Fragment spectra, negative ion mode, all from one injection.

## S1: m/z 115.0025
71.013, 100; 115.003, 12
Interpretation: Tentative composition C4H3O4-. Confidence 0.52. Elutes at 1.6 min. CE 30.
Possible structures for C4H4O4 [M-H]- (probability): 0.38 Fumaric acid, O=C(O)C=CC(=O)O; 0.62 other
Annotated peaks: 71.013: C3H3O2- loss of CO2; 115.003: precursor

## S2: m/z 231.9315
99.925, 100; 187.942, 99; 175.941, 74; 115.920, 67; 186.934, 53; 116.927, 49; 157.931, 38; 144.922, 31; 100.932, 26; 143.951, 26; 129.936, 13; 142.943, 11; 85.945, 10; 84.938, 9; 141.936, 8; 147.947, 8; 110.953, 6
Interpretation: Likely inorganic or metal-containing ion. Confidence 0.80. Elutes at 1.6 min. CE 30.

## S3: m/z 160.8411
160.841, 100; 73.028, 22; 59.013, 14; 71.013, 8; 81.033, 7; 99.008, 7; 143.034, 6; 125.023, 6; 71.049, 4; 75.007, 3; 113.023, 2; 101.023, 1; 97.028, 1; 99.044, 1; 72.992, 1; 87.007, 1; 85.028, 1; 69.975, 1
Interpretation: No confident formula. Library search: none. Elutes at 1.6 min. CE 30.

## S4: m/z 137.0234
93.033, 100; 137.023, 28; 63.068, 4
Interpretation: C7H5O3-; most likely C7H6O3 as [M-H]-. No structure assigned. A better scan would help confirm this. Confidence 0.76. Elutes at 1.6 min. CE 30.
Possible structures for C7H6O3 [M-H]- (probability): 0.23 Salicylic acid, O=C(O)c1ccccc1O; 0.12 4-Hydroxybenzoic acid, O=C(O)c1ccc(O)cc1; 0.07 O=C(O)C1=CC(=CO)C=C1; 0.07 3-hydroxybenzoic acid, O=C(O)c1cccc(O)c1; 0.51 other
Annotated peaks: 93.033: C6H5O- loss of CO2; 137.023: precursor

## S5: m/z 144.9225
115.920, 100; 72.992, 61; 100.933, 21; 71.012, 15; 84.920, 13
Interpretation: Likely inorganic or metal-containing ion. Confidence 0.80. Elutes at 1.6 min. CE 30.

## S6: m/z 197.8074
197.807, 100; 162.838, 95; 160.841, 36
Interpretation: Likely inorganic or metal-containing ion. A better scan would help confirm this. Confidence 0.78. Elutes at 1.6 min. CE 30.

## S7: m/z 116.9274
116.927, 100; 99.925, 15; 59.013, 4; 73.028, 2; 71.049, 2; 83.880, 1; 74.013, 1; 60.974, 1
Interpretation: No confident formula. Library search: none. Elutes at 1.6 min. CE 30.

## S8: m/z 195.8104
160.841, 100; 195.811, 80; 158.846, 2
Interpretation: Likely inorganic or metal-containing ion. A better scan would help confirm this. Confidence 0.78. Elutes at 1.6 min. CE 30.

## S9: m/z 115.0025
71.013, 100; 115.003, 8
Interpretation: C4H3O4-; most likely C4H4O4 as [M-H]-. No structure assigned. A better scan would help confirm this. Confidence 0.77. Elutes at 1.6 min. CE 30.
Possible structures for C4H4O4 [M-H]- (probability): 0.33 Fumaric acid, O=C(O)C=CC(=O)O; 0.67 other
Annotated peaks: 71.013: C3H3O2- loss of CO2; 115.003: precursor

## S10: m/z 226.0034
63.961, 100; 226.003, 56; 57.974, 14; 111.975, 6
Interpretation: Likely inorganic or metal-containing ion. A better scan would help confirm this. Confidence 0.78. Elutes at 1.6 min. CE 30.

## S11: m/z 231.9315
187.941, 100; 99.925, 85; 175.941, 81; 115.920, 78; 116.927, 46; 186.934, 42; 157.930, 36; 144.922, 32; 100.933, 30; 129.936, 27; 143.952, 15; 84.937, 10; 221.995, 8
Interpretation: Likely inorganic or metal-containing ion. Confidence 0.80. Elutes at 1.6 min. CE 30.

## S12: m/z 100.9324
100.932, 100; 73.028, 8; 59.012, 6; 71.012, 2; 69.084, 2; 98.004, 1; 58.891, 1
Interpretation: No confident formula. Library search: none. Elutes at 1.6 min. CE 30.

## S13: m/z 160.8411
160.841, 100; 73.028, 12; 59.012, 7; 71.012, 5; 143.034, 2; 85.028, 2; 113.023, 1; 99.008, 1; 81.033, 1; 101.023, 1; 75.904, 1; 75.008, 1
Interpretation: No confident formula. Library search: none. Elutes at 1.6 min. CE 30.

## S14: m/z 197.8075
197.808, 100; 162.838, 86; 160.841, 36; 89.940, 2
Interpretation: Likely inorganic or metal-containing ion. A better scan would help confirm this. Confidence 0.78. Elutes at 1.7 min. CE 30.

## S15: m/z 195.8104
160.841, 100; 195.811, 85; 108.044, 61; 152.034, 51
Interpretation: Likely inorganic or metal-containing ion. A better scan would help confirm this. Confidence 0.78. Elutes at 1.7 min. CE 30.

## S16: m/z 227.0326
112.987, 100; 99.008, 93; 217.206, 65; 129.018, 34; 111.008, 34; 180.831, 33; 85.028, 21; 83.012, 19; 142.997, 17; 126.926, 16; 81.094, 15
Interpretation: C7H12ClO6-; most likely C7H12O6 as [M+Cl]-. No structure assigned. This ion alone may not settle the call. Confidence 0.87. Elutes at 1.7 min. CE 30.
Annotated peaks: 83.012: C4H3O2-; 85.028: C4H5O2-; 99.008: C4H3O3-; 111.008: C5H3O3-; 112.987: C4HO4-; 129.018: C5H5O4- loss of C2H7ClO2

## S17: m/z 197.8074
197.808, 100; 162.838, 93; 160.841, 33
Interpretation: Likely inorganic or metal-containing ion. A better scan would help confirm this. Confidence 0.78. Elutes at 1.7 min. CE 30.

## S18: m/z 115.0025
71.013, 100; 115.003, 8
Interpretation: C4H3O4-; most likely C4H4O4 as [M-H]-. No structure assigned. Confidence 0.77. Elutes at 1.7 min. CE 30.
Possible structures for C4H4O4 [M-H]- (probability): 0.41 Fumaric acid, O=C(O)C=CC(=O)O; 0.59 other
Annotated peaks: 71.013: C3H3O2- loss of CO2; 115.003: precursor

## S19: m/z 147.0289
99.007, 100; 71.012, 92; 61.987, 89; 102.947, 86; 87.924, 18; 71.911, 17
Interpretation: Tentative composition C5H7O5-. Much of the strong signal is not assigned to this ion. Elutes at 1.7 min. CE 30.

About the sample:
Organism or sample type: Arabidopsis thaliana
Acquired on: Thermo Q Exactive HF hybrid Orbitrap
Preparation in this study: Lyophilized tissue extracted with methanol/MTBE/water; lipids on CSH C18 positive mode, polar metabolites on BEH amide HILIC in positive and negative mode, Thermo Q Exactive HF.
Method: HILIC amide, negative mode
Material: plant tissue
Dataset: Arabidopsis Nit1 knockout metabolomics
